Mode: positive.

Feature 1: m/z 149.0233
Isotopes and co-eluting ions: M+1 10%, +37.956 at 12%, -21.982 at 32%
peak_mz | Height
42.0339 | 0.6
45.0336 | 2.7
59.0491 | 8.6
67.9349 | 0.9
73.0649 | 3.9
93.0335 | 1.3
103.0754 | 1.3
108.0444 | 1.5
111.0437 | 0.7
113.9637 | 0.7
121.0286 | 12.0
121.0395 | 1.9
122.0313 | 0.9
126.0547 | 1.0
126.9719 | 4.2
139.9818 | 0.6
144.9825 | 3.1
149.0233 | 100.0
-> Ion formula C8H5O3+; adduct and structure open. Observed at 4.0 min. Collision energy 30.

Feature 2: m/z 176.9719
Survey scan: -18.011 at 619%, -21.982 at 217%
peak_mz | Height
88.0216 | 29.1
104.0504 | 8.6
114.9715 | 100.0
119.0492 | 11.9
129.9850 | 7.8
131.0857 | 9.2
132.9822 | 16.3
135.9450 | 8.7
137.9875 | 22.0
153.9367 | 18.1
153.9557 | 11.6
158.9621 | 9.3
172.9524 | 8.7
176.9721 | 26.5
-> Reads as inorganic or metal-containing ion. Estimated probability 0.80. Observed at 4.0 min. Collision energy 30.

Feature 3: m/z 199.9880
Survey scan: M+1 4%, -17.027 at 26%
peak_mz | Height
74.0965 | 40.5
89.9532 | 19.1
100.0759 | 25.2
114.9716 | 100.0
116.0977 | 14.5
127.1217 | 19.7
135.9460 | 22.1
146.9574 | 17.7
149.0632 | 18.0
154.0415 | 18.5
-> Probably not a sample metabolite as such: iron adduct ion, FeC5H8N2O3+. A better scan would help confirm this. Estimated probability 0.93. Observed at 4.0 min. Collision energy 30.

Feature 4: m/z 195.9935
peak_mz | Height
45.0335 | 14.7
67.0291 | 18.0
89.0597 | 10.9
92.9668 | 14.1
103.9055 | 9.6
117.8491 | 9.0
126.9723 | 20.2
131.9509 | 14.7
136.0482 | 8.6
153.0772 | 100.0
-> Unassigned. Observed at 4.0 min. Collision energy 30.

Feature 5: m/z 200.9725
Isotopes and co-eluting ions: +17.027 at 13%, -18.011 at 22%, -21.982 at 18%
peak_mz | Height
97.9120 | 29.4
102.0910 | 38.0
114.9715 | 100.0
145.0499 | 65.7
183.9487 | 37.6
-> Reads as inorganic or metal-containing ion. Estimated probability 0.65. Observed at 4.0 min. Collision energy 30.

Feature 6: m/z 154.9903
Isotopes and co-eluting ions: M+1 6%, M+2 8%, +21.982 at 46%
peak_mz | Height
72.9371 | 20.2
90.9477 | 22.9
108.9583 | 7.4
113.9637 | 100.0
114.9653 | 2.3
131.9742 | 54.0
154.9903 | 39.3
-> Reads as inorganic or metal-containing ion. Estimated probability 0.80. Observed at 4.0 min. Collision energy 30.

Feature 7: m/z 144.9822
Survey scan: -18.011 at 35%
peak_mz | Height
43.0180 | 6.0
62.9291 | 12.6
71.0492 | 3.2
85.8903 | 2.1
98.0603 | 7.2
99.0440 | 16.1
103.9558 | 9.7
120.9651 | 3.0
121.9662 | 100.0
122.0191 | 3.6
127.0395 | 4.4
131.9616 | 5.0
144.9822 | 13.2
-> Reads as inorganic or metal-containing ion. Estimated probability 0.80. Observed at 4.0 min. Collision energy 30.

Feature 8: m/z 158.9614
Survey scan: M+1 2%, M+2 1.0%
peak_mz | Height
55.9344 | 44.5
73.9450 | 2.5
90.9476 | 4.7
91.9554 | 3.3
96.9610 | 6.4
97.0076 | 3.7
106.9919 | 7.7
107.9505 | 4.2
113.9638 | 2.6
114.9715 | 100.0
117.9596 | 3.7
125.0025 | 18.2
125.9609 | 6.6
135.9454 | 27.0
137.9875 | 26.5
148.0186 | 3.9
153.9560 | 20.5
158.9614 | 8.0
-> Reads as inorganic or metal-containing ion. Estimated probability 0.80. Observed at 4.0 min. Collision energy 30.

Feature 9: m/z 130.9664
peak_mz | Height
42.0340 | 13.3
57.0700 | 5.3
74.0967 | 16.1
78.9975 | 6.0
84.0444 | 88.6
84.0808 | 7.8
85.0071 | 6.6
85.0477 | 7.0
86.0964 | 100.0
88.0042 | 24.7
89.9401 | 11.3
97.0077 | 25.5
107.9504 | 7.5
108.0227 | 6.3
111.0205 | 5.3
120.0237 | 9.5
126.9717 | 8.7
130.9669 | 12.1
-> No annotation. Observed at 4.0 min. Collision energy 30.

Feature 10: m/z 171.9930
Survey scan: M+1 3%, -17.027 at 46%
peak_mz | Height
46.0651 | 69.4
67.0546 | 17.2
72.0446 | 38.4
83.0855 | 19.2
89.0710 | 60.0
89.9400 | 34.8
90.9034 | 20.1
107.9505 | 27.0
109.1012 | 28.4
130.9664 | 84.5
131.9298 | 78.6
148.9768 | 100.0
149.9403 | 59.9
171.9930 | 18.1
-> Reads as inorganic or metal-containing ion. Estimated probability 0.80. Observed at 4.0 min. Collision energy 30.

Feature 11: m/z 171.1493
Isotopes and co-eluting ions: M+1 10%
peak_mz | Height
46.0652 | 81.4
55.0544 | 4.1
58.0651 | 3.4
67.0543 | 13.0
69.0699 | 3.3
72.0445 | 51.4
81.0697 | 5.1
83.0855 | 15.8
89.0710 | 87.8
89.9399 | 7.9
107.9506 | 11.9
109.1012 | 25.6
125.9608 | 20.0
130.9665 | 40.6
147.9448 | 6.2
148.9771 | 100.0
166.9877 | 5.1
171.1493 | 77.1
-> Best ion formula, uncertain: C9H19N2O+. Estimated probability 0.86. Observed at 4.0 min. Collision energy 30.
Assigned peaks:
  171.1493 C9H19N2O+ (precursor)
  109.1012 C8H13+ (loss of CH6N2O)
  89.0710 C3H9N2O+ (loss of C6H10)
  83.0855 C6H11+ (loss of C3H8N2O)
  81.0697 C6H9+ (loss of C3H10N2O)
  72.0445 C3H6NO+ (loss of C6H13N)
  67.0543 C5H7+
  55.0544 C4H7+
  46.0652 C2H8N+

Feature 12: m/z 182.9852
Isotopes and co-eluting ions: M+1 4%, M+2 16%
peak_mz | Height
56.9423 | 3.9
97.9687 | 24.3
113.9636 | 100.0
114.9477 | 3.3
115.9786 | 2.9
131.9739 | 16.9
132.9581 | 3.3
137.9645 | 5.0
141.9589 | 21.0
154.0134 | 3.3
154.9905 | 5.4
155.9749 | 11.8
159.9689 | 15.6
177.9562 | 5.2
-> Reads as inorganic or metal-containing ion. Estimated probability 0.80. Observed at 4.0 min. Collision energy 30.

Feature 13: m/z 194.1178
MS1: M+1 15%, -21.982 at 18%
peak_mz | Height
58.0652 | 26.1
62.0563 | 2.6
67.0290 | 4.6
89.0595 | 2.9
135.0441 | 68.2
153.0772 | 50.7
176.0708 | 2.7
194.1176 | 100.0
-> Best ion formula, uncertain: C11H16NO2+. Estimated probability 0.90. Observed at 4.0 min. Collision energy 30.
Assigned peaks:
  194.1176 C11H16NO2+ (precursor)
  135.0441 C8H7O2+ (loss of C3H9N)
  58.0652 C3H8N+
Chance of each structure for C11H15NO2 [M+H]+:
  1,3-Benzodioxolylbutanamine, CCC(N)Cc1ccc2c(c1)OCO2 10%
  CNC(C)Cc1cccc(C(=O)O)c1 (in silico) 5%
  other 85%

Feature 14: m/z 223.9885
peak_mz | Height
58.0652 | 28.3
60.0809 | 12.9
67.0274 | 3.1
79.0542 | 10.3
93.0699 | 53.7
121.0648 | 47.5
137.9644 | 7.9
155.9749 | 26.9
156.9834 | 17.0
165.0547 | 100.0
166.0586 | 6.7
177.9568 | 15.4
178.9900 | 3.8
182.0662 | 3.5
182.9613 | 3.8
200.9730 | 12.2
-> Unknown. The spectrum may be mixed. Observed at 4.0 min. Collision energy 30.

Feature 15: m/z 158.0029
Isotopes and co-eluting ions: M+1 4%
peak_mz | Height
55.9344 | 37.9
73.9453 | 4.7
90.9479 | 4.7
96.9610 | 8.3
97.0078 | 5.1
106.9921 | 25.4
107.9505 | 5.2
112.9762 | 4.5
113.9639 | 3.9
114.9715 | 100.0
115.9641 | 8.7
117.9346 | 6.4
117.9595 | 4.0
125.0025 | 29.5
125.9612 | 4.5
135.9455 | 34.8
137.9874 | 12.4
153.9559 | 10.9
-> Reads as inorganic or metal-containing ion. Estimated probability 0.80. Observed at 4.0 min. Collision energy 30.

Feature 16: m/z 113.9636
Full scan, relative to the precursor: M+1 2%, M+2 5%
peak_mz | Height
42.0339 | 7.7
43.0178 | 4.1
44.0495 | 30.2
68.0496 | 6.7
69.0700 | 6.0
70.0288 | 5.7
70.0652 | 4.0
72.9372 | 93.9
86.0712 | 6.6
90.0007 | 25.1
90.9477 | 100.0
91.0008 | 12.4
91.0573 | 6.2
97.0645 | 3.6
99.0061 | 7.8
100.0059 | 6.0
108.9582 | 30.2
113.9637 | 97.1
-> Probably not a sample metabolite as such: iron adduct ion, FeC2H4NO+. Estimated probability 0.97. Observed at 4.0 min. Collision energy 30.

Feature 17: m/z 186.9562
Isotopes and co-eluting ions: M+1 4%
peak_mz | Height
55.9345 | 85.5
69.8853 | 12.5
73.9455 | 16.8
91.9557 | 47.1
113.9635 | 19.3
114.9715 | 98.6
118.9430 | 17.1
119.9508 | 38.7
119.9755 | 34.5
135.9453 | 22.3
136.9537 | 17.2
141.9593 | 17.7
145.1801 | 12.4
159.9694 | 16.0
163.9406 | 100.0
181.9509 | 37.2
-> Reads as inorganic or metal-containing ion. Estimated probability 0.80. Observed at 4.0 min. Collision energy 30.

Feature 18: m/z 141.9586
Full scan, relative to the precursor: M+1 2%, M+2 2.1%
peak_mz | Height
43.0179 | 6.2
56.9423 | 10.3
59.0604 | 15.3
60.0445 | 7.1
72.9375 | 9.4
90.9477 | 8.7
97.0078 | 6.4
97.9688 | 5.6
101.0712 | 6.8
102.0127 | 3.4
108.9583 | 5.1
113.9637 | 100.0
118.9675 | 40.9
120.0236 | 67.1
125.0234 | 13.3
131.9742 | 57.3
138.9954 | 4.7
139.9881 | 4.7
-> Reads as inorganic or metal-containing ion. Estimated probability 0.80. Observed at 4.0 min. Collision energy 30.

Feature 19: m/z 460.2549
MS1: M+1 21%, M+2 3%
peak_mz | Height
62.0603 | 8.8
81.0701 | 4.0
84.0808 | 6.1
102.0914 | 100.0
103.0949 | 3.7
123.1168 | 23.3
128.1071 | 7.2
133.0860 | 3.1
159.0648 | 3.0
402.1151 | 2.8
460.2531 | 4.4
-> Best ion formula, uncertain: C22H38NO9+. A better scan would help confirm this. Estimated probability 0.78. Observed at 4.0 min. Collision energy 30.
Assigned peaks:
  460.2531 C22H38NO9+ (precursor)
  128.1071 C7H14NO+
  123.1168 C9H15+
  102.0914 C5H12NO+
  84.0808 C5H10N+
  62.0603 C2H8NO+

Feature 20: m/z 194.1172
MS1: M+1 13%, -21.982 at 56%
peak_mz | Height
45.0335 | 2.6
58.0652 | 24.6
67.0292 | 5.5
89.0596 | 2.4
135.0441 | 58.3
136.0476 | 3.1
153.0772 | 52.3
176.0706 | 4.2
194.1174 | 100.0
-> Ion C11H16NO2+, likely [M+H]+ of C11H15NO2; structure open. A better scan would help confirm this. Estimated probability 0.77. Observed at 4.1 min. Collision energy 30.
Assigned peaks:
  194.1174 C11H16NO2+ (precursor)
  135.0441 C8H7O2+ (loss of C3H9N)
  58.0652 C3H8N+
  45.0335 C2H5O+
Chance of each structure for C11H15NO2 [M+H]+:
  Butyl 4-aminobenzoate, CCCCOC(=O)c1ccc(N)cc1 19%
  other 81%

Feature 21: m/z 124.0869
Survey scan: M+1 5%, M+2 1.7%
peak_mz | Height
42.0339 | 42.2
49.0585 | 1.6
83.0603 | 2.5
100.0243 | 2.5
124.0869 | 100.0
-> Tentatively 3,3'-Iminobispropanenitrile, N#CCCNCCC#N (C6H9N3, [M+H]+). Likely class: Organonitrogen compounds. Estimated probability 0.63. Observed at 4.1 min. Collision energy 30.
Assigned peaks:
  124.0869 C6H10N3+ (precursor)
  83.0603 C4H7N2+ (loss of C2H3N)
  42.0339 C2H4N+ (loss of C4H6N2)
Chance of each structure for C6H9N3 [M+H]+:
  3,3'-Iminobispropanenitrile, N#CCCNCCC#N 63%
  2-amino-4,6-dimethylpyrimidine, Cc1cc(C)nc(N)n1 6%
  2,5-dimethylpyrimidin-4-amine, Cc1ncc(C)c(N)n1 3%
  other 28%

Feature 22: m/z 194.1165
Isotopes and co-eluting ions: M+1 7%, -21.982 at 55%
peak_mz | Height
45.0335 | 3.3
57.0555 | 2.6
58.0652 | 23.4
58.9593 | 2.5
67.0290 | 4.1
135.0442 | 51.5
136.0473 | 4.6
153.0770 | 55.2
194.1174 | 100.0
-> Best ion formula, uncertain: C11H16NO2+. Estimated probability 0.66. Observed at 4.1 min. Collision energy 30.
Assigned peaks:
  194.1174 C11H16NO2+ (precursor)
  135.0442 C8H7O2+ (loss of C3H9N)
  58.0652 C3H8N+
  45.0335 C2H5O+

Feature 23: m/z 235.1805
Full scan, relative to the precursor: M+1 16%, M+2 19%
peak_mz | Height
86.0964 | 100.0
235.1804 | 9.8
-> Ion C14H23N2O+, likely [M+H]+ of C14H22N2O; structure open. Estimated probability 0.86. Observed at 4.1 min. Collision energy 30.
Assigned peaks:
  235.1804 C14H23N2O+ (precursor)
  86.0964 C5H12N+

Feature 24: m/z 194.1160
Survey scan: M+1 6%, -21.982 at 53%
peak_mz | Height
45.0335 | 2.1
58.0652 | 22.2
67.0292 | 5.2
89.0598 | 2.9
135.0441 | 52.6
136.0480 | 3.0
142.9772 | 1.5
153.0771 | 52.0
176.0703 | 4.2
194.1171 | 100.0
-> Small ions: 153.0771 C6H9N4O+, 89.0598 C4H9O2+, 58.0652 C3H8N+. Observed at 4.1 min. Collision energy 30.

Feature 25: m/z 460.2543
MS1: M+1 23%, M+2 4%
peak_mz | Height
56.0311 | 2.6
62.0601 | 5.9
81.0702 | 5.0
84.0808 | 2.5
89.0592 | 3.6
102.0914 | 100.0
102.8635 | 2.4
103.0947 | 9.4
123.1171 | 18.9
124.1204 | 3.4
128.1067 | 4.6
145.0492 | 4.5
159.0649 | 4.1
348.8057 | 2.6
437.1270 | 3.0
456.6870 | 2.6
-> Ion C22H38NO9+, likely [M+H]+ of C22H37NO9; structure open. A better scan would help confirm this. Estimated probability 0.74. Observed at 4.1 min. Collision energy 30.
Assigned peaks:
  159.0649 C7H11O4+
  145.0492 C6H9O4+
  128.1067 C7H14NO+
  123.1171 C9H15+
  102.0914 C5H12NO+
  81.0702 C6H9+
  62.0601 C2H8NO+
Chance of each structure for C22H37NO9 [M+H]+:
  COC(=O)CCC(=O)OCCOC(=O)CCC(=O)OCCN1C(C)(C)CC(O)CC1(C)C (in silico) 13%
  other 87%

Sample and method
Instrument: Thermo Orbitrap Exploris 120
Strain: isolate ER1
Method: positive ion mode
Group: thermophile
Treatment: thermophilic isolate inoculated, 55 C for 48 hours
Material: sterilized milk culture
Run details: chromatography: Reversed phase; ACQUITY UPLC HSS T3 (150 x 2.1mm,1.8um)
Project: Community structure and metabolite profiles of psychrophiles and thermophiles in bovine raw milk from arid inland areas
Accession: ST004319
